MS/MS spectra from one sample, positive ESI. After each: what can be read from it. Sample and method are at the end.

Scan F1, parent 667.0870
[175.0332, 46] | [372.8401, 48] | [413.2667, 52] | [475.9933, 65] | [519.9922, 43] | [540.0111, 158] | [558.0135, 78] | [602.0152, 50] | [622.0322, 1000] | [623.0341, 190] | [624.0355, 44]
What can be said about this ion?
No confident formula. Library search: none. RT = 0.9 min

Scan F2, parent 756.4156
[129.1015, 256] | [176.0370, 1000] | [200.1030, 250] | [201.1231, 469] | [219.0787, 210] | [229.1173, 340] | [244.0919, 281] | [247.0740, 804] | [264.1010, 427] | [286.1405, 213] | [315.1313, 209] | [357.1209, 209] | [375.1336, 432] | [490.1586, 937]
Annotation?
Fragments with one fitting formula: 129.1015 C6H13N2O+. Ranked ion formulas (unconfirmed): C35H64N3NaO11P+ (93% of fragment height). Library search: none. RT = 6.7 min

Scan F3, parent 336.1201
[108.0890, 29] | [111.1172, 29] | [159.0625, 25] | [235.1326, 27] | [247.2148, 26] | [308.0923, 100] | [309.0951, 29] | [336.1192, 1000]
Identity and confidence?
Tentative composition C18H19NNaO4+. RT = 7.8 min

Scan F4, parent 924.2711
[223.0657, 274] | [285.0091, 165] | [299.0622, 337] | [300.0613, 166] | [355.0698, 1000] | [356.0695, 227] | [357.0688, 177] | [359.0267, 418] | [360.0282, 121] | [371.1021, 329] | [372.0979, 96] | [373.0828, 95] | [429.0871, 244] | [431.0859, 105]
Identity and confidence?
Likely siloxane background ion. RT = 9.5 min

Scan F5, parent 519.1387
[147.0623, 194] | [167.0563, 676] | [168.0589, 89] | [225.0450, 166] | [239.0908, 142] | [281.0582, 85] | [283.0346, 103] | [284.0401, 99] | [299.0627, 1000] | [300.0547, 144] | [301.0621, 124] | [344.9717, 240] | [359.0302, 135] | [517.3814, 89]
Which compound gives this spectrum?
Likely siloxane background ion. RT = 9.7 min

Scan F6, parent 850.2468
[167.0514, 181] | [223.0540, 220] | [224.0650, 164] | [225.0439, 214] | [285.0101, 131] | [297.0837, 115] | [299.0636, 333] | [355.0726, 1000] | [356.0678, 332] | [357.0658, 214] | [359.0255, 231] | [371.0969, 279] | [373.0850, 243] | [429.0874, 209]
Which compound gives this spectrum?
Likely siloxane background ion. RT = 11.0 min

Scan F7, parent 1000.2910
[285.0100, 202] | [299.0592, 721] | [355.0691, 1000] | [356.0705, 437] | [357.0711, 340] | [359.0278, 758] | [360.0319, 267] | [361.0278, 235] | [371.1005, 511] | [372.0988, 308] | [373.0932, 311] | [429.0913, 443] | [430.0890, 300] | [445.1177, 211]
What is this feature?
Likely siloxane background ion. RT = 11.2 min

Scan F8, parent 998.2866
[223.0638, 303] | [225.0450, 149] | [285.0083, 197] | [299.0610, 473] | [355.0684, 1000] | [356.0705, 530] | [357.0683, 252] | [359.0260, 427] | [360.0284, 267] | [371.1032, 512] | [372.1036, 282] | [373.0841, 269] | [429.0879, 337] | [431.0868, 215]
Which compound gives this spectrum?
Likely siloxane background ion. RT = 11.2 min

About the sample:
Acquired on: maXis
This injection: run type: blank
Dataset: C.acnes and S.aureus BHI coculture
Repository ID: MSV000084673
